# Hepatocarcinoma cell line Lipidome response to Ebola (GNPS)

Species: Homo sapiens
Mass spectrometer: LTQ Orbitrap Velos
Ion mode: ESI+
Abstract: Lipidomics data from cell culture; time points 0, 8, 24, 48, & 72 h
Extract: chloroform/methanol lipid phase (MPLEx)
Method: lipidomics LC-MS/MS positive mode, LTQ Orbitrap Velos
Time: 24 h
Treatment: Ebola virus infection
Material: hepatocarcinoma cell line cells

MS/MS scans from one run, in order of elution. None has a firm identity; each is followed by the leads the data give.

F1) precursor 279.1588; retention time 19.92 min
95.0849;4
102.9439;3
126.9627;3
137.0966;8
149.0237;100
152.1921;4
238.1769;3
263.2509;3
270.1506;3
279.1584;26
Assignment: [M+H]+ of C16H22O4; a weak lead is Dibutyl phthalate, CCCCOC(=O)c1ccccc1C(=O)OCCCC or something close to it.
Peak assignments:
  95.0849 C7H11+ loss of C9H12O4
  137.0966 C9H13O+ loss of C7H10O3
  149.0237 C8H5O3+ loss of C8H18O
  279.1584 precursor
Candidates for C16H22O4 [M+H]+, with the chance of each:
  Dibutyl phthalate, CCCCOC(=O)c1ccccc1C(=O)OCCCC 0.50
  Diisobutyl phthalate, CC(C)COC(=O)c1ccccc1C(=O)OCC(C)C 0.07
  MEHP, CCCCC(CC)COC(=O)c1ccccc1C(=O)O 0.05
  not listed 0.38

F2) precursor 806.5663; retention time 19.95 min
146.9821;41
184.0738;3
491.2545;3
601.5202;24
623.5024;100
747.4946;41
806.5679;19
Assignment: Ion formula probably C44H82NNaO8P+. Class: Glycerophospholipids. This scan alone may not settle the call.
Peak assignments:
  146.9821 C2H5NaO4P+
  601.5202 C39H69O4+
  747.4946 C41H73NaO8P+ loss of C3H9N
  806.5679 precursor

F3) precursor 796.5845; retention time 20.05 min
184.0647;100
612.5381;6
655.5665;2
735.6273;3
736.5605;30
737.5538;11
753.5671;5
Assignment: Ion formula probably C45H83NO8P+. This scan alone may not settle the call.
Peak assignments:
  612.5381 C40H70NO3+ loss of C5H13O5P

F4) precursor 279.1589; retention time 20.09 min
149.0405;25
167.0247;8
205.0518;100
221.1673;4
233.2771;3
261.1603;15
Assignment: Composition C16H23O4+; not identified further. This scan alone may not settle the call. Some main peaks are unassigned, so the spectrum may be mixed.

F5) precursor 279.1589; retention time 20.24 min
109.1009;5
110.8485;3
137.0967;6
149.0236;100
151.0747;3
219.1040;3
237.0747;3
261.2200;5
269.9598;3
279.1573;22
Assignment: [M+H]+ of C16H22O4; a weak lead is Dibutyl phthalate, CCCCOC(=O)c1ccccc1C(=O)OCCCC or something close to it.
Peak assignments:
  109.1009 C8H13+ loss of C8H10O4
  137.0967 C9H13O+ loss of C7H10O3
  149.0236 C8H5O3+ loss of C8H18O
  279.1573 precursor
Candidates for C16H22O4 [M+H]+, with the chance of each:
  Dibutyl phthalate, CCCCOC(=O)c1ccccc1C(=O)OCCCC 0.50
  Diisobutyl phthalate, CC(C)COC(=O)c1ccccc1C(=O)OCC(C)C 0.07
  MEHP, CCCCC(CC)COC(=O)c1ccccc1C(=O)O 0.05
  not listed 0.38

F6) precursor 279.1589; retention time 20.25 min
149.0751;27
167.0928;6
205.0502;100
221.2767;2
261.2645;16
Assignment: Composition C16H23O4+; not identified further. This scan alone may not settle the call. Some main peaks are unassigned, so the spectrum may be mixed.

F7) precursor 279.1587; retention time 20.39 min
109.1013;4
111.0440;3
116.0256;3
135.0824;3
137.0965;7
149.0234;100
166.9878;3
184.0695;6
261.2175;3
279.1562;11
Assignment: [M+H]+ of C16H22O4; a weak lead is Dibutyl phthalate, CCCCOC(=O)c1ccccc1C(=O)OCCCC or something close to it. Class: Benzene and substituted derivatives.
Peak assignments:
  109.1013 C8H13+ loss of C8H10O4
  137.0965 C9H13O+ loss of C7H10O3
  149.0234 C8H5O3+ loss of C8H18O
  279.1562 precursor
Candidates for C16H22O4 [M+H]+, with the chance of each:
  Dibutyl phthalate, CCCCOC(=O)c1ccccc1C(=O)OCCCC 0.50
  Diisobutyl phthalate, CC(C)COC(=O)c1ccccc1C(=O)OCC(C)C 0.07
  MEHP, CCCCC(CC)COC(=O)c1ccccc1C(=O)O 0.05
  not listed 0.38

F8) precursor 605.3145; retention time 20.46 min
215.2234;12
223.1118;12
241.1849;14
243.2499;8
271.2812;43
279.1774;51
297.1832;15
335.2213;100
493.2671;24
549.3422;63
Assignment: Composition C33H51O6P2+; not identified further. This scan alone may not settle the call. Some main peaks are unassigned, so the spectrum may be mixed.

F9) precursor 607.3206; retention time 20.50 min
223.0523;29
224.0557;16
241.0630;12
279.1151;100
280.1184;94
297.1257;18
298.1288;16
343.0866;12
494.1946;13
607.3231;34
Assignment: Ion formula probably C33H51O6P2+. The selected precursor is its M+2 isotope peak.

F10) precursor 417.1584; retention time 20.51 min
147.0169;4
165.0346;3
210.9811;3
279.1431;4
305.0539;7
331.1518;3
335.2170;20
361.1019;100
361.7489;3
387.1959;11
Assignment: Ion formula probably C22H26ClN2O4+. This scan alone may not settle the call. Some main peaks are unassigned, so the spectrum may be mixed.

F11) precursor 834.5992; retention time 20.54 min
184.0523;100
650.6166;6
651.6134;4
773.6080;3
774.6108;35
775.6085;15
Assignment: Tentatively the lipid PC 40:6 (C48H84NO8P, [M+H]+).

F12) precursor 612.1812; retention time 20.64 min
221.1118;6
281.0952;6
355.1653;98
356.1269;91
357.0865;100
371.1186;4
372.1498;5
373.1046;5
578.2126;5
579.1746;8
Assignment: Formula candidates: C29H30N3O12+ (score 0.09, explains 80%). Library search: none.

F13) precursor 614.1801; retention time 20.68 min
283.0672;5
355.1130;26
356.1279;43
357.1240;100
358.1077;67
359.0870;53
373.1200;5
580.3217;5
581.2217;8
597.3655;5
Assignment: Formula candidates: C29H32N3O10S+ (score 0.12, explains 84%). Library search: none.

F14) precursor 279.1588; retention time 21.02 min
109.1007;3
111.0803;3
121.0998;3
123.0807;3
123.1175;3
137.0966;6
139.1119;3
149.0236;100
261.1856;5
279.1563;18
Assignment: [M+H]+ of C16H22O4; a weak lead is Dibutyl phthalate, CCCCOC(=O)c1ccccc1C(=O)OCCCC or something close to it.
Peak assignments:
  137.0966 C9H13O+ loss of C7H10O3
  149.0236 C8H5O3+ loss of C8H18O
  279.1563 precursor
Candidates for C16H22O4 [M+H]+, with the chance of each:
  Dibutyl phthalate, CCCCOC(=O)c1ccccc1C(=O)OCCCC 0.50
  Diisobutyl phthalate, CC(C)COC(=O)c1ccccc1C(=O)OCC(C)C 0.07
  MEHP, CCCCC(CC)COC(=O)c1ccccc1C(=O)O 0.05
  not listed 0.38

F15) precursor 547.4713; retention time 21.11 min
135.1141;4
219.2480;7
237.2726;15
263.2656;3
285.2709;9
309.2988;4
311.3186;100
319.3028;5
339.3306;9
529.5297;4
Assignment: Composition C35H63O4+; not identified further. This scan alone may not settle the call.

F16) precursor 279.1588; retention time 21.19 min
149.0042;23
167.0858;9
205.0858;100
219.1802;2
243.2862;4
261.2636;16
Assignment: C16H23O4+; most likely C16H22O4 as [M+H]+. No structure assigned. Class: Benzene and substituted derivatives. This scan alone may not settle the call.
Peak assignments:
  167.0858 C13H11+ loss of C3H12O4
  205.0858 C12H13O3+ loss of C4H10O
Candidates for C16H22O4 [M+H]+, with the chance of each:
  Dibutyl phthalate, CCCCOC(=O)c1ccccc1C(=O)OCCCC 0.29
  Diisobutyl phthalate, CC(C)COC(=O)c1ccccc1C(=O)OCC(C)C 0.05
  Octyl hydrogen phthalate, CCCCCCCCOC(=O)c1ccccc1C(=O)O 0.04
  not listed 0.62

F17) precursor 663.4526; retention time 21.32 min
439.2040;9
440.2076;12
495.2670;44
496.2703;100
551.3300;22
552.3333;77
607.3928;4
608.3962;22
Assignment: [M+H]+ of C42H63O4P, probably Tris(2,4-di-tert-butylphenyl)phosphate, CC(C)(C)c1ccc(OP(=O)(Oc2ccc(C(C)(C)C)cc2C(C)(C)C)Oc2ccc(C(C)(C)C)cc2C(C)(C)C)c(C(C)(C)C)c1.

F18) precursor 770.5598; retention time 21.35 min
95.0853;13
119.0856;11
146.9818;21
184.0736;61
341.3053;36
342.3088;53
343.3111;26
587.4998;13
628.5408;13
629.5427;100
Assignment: Precursor loses C2H8NO4P to 629.5427. By mass alone: 119.0856 C9H11+, 95.0853 C7H11+. No formula scored well. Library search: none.

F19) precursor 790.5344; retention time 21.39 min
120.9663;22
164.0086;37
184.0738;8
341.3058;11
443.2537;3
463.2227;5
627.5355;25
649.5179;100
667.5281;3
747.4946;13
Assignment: Ion formula probably C43H78NNaO8P+. Class: Glycerophospholipids.
Peak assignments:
  164.0086 C2H8NNaO4P+
  341.3058 C21H41O3+
  463.2227 C23H37NaO6P+
  747.4946 C41H73NaO8P+ loss of C2H5N

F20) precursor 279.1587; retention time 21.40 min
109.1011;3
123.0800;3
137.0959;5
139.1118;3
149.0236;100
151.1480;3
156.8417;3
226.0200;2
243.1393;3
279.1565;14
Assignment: [M+H]+ of C16H22O4; a weak lead is Dibutyl phthalate, CCCCOC(=O)c1ccccc1C(=O)OCCCC or something close to it.
Peak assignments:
  137.0959 C9H13O+ loss of C7H10O3
  149.0236 C8H5O3+ loss of C8H18O
  279.1565 precursor
Candidates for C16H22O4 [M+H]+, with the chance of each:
  Dibutyl phthalate, CCCCOC(=O)c1ccccc1C(=O)OCCCC 0.51
  Diisobutyl phthalate, CC(C)COC(=O)c1ccccc1C(=O)OCC(C)C 0.07
  MEHP, CCCCC(CC)COC(=O)c1ccccc1C(=O)O 0.05
  not listed 0.37

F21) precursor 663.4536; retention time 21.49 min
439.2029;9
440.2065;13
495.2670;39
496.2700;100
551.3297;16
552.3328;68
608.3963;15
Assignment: [M+H]+ of C42H63O4P, probably Tris(2,4-di-tert-butylphenyl)phosphate, CC(C)(C)c1ccc(OP(=O)(Oc2ccc(C(C)(C)C)cc2C(C)(C)C)Oc2ccc(C(C)(C)C)cc2C(C)(C)C)c(C(C)(C)C)c1.

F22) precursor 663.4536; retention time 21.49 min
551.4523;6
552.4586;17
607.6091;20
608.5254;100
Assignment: Composition C42H64O4P+; not identified further. This scan alone may not settle the call. Some main peaks are unassigned, so the spectrum may be mixed.

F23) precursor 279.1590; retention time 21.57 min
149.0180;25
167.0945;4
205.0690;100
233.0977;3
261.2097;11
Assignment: Ion formula probably C16H23O4+. This scan alone may not settle the call. Some main peaks are unassigned, so the spectrum may be mixed.

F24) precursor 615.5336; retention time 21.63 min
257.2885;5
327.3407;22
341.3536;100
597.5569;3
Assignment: Ion formula probably C40H71O4+. This scan alone may not settle the call. Some main peaks are unassigned, so the spectrum may be mixed.

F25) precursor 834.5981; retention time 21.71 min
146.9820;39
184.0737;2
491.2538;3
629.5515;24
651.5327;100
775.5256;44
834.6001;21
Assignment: Ion formula probably C46H86NNaO8P+.
Peak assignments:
  146.9820 C2H5NaO4P+
  629.5515 C41H73O4+
  775.5256 C43H77NaO8P+ loss of C3H9N
  834.6001 precursor

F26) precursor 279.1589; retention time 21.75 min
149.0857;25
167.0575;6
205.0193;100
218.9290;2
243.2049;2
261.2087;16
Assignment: Composition C16H23O4+; not identified further. This scan alone may not settle the call. Some main peaks are unassigned, so the spectrum may be mixed.

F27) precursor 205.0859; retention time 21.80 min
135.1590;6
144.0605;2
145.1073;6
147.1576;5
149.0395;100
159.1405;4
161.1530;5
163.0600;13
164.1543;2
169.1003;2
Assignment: C12H13O3+; most likely C12H12O3 as [M+H]+. No structure assigned.

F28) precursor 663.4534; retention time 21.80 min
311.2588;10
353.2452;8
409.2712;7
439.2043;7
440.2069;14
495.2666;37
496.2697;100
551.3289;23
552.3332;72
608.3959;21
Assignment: [M+H]+ of C42H63O4P, probably Tris(2,4-di-tert-butylphenyl)phosphate, CC(C)(C)c1ccc(OP(=O)(Oc2ccc(C(C)(C)C)cc2C(C)(C)C)Oc2ccc(C(C)(C)C)cc2C(C)(C)C)c(C(C)(C)C)c1.

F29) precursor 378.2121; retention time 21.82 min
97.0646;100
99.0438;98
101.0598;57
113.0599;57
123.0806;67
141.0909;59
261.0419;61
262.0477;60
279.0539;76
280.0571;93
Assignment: By mass alone: 123.0806 C8H11O+, 113.0599 C6H9O2+, 101.0598 C5H9O2+. No formula scored well. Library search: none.

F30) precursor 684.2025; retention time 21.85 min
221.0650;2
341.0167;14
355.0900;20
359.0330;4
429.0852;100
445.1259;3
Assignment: Reads as siloxane background ion.
